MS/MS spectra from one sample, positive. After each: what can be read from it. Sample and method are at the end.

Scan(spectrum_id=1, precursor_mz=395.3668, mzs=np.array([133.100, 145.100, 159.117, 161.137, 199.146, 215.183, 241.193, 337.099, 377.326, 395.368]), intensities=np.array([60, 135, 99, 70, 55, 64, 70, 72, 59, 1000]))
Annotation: Ion formula probably C29H47+. Retention 8.6 min.

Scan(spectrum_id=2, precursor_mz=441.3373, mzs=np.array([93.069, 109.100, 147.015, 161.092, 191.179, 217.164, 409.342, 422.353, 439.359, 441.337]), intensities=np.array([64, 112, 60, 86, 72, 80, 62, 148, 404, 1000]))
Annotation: Ion formula probably C29H45O3+. Retention 8.4 min.

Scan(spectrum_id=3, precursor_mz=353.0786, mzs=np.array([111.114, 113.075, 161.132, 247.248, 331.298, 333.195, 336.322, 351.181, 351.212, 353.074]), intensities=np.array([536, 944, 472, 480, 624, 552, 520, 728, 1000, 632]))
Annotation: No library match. No confident formula. Small ions: 161.132 C12H17+. Retention 8.3 min.

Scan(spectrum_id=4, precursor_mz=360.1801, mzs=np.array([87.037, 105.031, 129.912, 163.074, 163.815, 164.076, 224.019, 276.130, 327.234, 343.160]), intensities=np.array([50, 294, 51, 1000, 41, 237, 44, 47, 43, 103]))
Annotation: Ion formula C20H26NO5+; adduct and structure open. This scan alone may not settle the call. (p = 0.94). Retention 8.2 min.
Peaks:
  163.074 C10H11O2+ (loss of C10H15NO3)

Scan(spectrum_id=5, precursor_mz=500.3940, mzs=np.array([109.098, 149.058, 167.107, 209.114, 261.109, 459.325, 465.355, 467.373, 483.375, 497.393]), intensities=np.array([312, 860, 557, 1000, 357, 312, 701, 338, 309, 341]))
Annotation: Ion formula probably C28H54NO6+. Much of the strong signal is not assigned to this ion. Retention 8.2 min.

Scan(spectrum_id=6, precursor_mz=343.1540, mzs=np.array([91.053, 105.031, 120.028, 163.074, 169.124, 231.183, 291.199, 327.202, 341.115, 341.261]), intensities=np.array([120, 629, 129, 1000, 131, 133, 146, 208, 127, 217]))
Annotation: Likely Di(propylene glycol) dibenzoate, CC(COCC(C)OC(=O)c1ccccc1)OC(=O)c1ccccc1 or a close isomer (C20H22O5, [M+H]+). Much of the strong signal is not assigned to this ion. Retention 8.2 min.

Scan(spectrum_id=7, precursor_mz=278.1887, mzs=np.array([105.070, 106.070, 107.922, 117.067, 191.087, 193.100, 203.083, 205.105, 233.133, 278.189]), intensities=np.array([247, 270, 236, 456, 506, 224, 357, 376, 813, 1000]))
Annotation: Ion formula C20H24N+; adduct and structure open. This scan alone may not settle the call. Much of the strong signal is not assigned to this ion. Retention 8.7 min.

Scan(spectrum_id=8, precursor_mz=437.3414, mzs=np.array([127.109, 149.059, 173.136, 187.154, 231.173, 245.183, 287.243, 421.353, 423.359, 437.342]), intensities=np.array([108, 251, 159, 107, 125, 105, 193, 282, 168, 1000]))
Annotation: Ion formula probably C30H45O2+. This scan alone may not settle the call. Retention 8.2 min.

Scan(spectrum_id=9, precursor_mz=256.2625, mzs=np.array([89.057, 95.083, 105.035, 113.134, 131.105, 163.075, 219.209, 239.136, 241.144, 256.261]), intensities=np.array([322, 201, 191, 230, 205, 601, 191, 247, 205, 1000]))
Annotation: Ion formula probably C16H34NO+. This scan alone may not settle the call. Much of the strong signal is not assigned to this ion. Retention 8.0 min.

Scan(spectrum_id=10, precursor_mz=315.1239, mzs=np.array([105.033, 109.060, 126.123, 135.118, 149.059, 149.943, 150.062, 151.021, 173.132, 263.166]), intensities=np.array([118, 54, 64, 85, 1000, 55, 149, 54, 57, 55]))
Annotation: Tentatively Diethylene glycol dibenzoate, O=C(OCCOCCOC(=O)c1ccccc1)c1ccccc1 or a related isomer (C18H18O5, [M+H]+). This scan alone may not settle the call. (p = 0.60). Retention 8.2 min.
Peaks:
  149.059 C9H9O2+ (loss of C9H10O3)
  105.033 C7H5O+
Structure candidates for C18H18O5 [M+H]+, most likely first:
  Diethylene glycol dibenzoate, O=C(OCCOCCOC(=O)c1ccccc1)c1ccccc1 (0.31)
  none of these (0.69)

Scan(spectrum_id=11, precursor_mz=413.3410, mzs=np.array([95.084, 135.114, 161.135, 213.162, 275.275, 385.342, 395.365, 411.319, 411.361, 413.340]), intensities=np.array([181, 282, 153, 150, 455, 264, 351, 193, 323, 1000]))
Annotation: Ion formula probably C28H45O2+. Much of the strong signal is not assigned to this ion. Retention 8.1 min.

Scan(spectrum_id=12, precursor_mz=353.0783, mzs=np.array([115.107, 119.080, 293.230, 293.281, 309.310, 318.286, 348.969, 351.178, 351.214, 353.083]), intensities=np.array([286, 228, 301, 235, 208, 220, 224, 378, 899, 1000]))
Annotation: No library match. No confident formula. Small ions: 119.080 C4H11N2O2+. Retention 8.6 min.

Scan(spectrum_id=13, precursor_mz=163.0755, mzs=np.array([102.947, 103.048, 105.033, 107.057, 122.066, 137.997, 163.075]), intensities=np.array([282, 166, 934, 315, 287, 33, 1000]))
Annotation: Likely formula C10H10O2 ([M+H]+, ion C10H11O2+). Retention 8.1 min.

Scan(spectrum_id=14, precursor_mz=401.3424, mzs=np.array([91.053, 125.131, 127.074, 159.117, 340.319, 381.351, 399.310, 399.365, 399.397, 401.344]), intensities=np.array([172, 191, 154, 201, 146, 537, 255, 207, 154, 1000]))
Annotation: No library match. No confident formula. Small ions: 159.117 C12H15+, 125.131 C9H17+. Retention 8.3 min.

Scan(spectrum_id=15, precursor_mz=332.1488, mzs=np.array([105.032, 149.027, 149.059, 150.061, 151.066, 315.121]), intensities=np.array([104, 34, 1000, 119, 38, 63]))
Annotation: Ion formula probably C18H22NO5+. Another ion of the same compound would help confirm this. (p = 0.64). Retention 8.6 min.
Peaks:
  315.121 C18H19O5+ (loss of NH3)
  149.059 C9H9O2+ (loss of C9H13NO3)
  105.032 C7H5O+

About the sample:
Source: Homo sapiens
MS platform: maXis
Preparation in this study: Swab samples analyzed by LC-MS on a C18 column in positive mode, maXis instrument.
This injection: material: swab, mouth; method: C18 column, positive mode, maXis
Title: Surferbiome London
Tags: surferbiome, american gut
